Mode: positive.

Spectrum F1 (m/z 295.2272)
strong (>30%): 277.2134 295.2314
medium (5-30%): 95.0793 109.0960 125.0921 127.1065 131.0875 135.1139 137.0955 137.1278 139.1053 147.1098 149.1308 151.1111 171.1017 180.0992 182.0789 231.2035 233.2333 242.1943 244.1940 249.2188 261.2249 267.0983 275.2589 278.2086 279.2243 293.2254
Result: Formula candidates: C18H31O3+ (score 0.86, explains 38%). Top candidate: [M+H]+ of C18H30O3. If C18H31O3+: fragments: 277.2134 C18H29O2+, 249.2188 C17H29O+, 171.1017 C9H15O3+, 151.1111 C10H15O+, 149.1308 C11H17+, 137.0955 C9H13O+. Losses from the precursor: H2O to 277.2134, CH2O2 to 249.2188. It comes off at 3.9 min.

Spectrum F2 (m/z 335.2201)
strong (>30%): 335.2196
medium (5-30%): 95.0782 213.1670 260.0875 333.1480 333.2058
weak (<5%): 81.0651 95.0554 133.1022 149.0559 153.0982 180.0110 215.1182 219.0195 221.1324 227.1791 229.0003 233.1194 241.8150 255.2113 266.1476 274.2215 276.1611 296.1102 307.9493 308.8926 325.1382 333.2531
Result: Ion formula probably C18H32NaO4+. This scan alone may not settle the call. It comes off at 4.0 min.

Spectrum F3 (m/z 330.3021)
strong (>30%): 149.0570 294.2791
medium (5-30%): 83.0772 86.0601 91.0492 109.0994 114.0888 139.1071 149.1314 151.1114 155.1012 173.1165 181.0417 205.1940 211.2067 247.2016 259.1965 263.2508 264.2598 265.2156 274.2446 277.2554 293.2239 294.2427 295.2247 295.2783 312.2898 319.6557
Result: Ion formula probably C19H40NO3+. This scan alone may not settle the call. Confidence 0.86. It comes off at 4.0 min.
Assigned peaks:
- m/z 86.0601 C4H8NO+
- m/z 109.0994 C8H13+
- m/z 149.1314 C11H17+
- m/z 151.1114 C10H15O+
- m/z 173.1165 C9H17O3+
- m/z 211.2067 C14H27O+
- m/z 294.2791 C19H36NO+
- m/z 312.2898 C19H38NO2+

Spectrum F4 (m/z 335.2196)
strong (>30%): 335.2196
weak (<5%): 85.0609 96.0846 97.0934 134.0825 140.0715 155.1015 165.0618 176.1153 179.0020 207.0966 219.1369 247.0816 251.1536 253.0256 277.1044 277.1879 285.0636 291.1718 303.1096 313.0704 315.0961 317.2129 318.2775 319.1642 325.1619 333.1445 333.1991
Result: Ion formula probably C18H32NaO4+. This scan alone may not settle the call. It comes off at 4.1 min.

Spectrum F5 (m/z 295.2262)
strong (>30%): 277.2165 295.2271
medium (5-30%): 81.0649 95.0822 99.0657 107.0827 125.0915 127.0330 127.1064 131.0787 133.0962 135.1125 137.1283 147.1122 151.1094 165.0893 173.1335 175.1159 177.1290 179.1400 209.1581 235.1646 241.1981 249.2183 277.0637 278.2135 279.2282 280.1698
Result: Ion formula C18H31O3+; adduct and structure open. It comes off at 4.1 min.

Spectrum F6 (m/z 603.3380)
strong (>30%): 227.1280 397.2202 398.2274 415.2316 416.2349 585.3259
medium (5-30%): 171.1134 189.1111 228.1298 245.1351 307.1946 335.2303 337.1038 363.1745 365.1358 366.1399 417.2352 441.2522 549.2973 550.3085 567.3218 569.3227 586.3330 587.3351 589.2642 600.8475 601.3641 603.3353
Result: Ion formula probably C30H51O12+. It comes off at 4.0 min.
Assigned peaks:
- m/z 189.1111 C9H17O4+
- m/z 227.1280 C12H19O4+
- m/z 245.1351 C12H21O5+
- m/z 397.2202 C21H33O7+
- m/z 415.2316 C21H35O8+
- m/z 585.3259 C30H49O11+
- m/z 603.3353 C30H51O12+ precursor

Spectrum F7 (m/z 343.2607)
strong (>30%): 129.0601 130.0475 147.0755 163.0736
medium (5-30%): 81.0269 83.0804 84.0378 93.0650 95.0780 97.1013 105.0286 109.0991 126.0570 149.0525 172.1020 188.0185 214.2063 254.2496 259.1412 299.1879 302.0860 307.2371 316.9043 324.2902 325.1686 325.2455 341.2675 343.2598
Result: Fragments with one fitting formula: 97.1013 C7H13+. It comes off at 4.1 min.

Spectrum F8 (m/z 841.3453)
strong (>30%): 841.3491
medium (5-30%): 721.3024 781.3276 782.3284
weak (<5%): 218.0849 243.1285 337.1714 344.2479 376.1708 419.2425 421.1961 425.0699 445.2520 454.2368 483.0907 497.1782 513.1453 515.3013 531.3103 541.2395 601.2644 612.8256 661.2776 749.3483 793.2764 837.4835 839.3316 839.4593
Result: Losses from the precursor: C2H4O2 to 781.3276, C6H12O6 to 661.2776. It comes off at 3.9 min.

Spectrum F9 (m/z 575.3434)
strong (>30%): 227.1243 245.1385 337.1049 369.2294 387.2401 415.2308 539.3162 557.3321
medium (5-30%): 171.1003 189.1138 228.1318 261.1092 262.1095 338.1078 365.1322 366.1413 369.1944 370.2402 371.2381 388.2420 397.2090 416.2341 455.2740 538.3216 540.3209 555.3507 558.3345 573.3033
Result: Ion formula probably C29H51O11+. It comes off at 3.9 min.
Assigned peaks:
- m/z 171.1003 C9H15O3+
- m/z 227.1243 C12H19O4+
- m/z 245.1385 C12H21O5+
- m/z 261.1092 C15H17O4+
- m/z 369.2294 C20H33O6+
- m/z 371.2381 C20H35O6+
- m/z 387.2401 C20H35O7+
- m/z 397.2090 C17H33O10+
- m/z 415.2308 C21H35O8+
- m/z 455.2740 C28H39O5+
- m/z 539.3162 C29H47O9+
- m/z 557.3321 C29H49O10+

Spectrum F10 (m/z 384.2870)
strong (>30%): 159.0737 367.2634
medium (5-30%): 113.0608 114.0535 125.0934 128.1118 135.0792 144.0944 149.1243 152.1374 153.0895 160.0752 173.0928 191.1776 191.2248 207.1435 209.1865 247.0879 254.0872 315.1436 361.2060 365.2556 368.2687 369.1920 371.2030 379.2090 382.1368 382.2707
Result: Ion formula C20H38N3O4+; adduct and structure open. This scan alone may not settle the call. It comes off at 4.0 min.

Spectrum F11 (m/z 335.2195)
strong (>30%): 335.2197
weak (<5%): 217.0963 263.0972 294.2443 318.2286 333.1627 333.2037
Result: Ion formula probably C18H32NaO4+. This scan alone may not settle the call. It comes off at 4.0 min.

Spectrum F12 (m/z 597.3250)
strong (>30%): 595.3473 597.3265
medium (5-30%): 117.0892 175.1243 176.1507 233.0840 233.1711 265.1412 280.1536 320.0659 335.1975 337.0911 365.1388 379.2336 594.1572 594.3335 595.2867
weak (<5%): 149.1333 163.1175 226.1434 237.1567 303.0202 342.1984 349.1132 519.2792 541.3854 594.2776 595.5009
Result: Ion formula C29H50NaO11+; adduct and structure open. This scan alone may not settle the call. It comes off at 3.9 min.

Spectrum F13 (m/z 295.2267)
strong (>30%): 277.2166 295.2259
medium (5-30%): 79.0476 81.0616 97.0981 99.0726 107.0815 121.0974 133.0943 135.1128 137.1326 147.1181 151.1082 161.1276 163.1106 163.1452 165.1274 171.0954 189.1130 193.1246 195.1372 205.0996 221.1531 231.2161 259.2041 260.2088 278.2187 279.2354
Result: Ion formula C18H31O3+; adduct and structure open. It comes off at 4.1 min.

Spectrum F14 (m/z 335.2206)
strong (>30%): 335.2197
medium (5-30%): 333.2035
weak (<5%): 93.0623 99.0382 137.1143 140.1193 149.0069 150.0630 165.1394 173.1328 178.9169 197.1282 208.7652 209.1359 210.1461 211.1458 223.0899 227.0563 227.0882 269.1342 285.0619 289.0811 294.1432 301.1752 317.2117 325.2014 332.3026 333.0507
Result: Ion formula probably C20H31O4+. This scan alone may not settle the call. It comes off at 3.9 min.

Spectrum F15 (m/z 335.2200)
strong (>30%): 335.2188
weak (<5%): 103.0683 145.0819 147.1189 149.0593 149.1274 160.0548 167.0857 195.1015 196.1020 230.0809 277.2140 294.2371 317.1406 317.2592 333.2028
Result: Ion formula probably C18H32NaO4+. This scan alone may not settle the call. It comes off at 4.1 min.

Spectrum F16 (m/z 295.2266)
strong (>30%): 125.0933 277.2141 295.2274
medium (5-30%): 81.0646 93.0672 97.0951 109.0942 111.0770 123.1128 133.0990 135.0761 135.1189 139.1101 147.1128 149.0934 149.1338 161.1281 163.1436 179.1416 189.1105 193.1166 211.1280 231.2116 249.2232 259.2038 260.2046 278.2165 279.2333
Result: Ion formula C18H31O3+; adduct and structure open. It comes off at 4.0 min.

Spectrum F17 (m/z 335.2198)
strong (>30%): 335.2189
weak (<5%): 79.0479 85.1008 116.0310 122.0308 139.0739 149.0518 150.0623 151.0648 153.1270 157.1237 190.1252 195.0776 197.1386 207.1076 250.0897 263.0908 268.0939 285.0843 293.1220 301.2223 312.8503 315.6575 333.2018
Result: Ion formula probably C18H32NaO4+. This scan alone may not settle the call. It comes off at 4.0 min.

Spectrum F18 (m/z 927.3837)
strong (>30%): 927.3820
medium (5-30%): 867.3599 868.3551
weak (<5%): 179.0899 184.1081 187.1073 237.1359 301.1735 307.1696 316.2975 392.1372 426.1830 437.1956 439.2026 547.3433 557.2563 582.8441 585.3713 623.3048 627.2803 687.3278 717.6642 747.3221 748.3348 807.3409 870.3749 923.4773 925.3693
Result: Losses from the precursor: C2H4O2 to 867.3599, C6H12O6 to 747.3221. It comes off at 4.0 min.

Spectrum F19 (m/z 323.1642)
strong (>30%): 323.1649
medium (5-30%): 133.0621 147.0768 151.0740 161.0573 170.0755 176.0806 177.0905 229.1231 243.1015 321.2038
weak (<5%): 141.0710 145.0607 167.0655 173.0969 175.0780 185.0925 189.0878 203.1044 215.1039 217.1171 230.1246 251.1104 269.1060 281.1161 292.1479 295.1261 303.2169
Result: Ion formula C21H23O3+; adduct and structure open. This scan alone may not settle the call. It comes off at 4.1 min.

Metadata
Organism or sample type: Homo sapiens
MS platform: maXis
Sample: material: skin; clinical group: healthy
Project: DrugMetabolism
Accession: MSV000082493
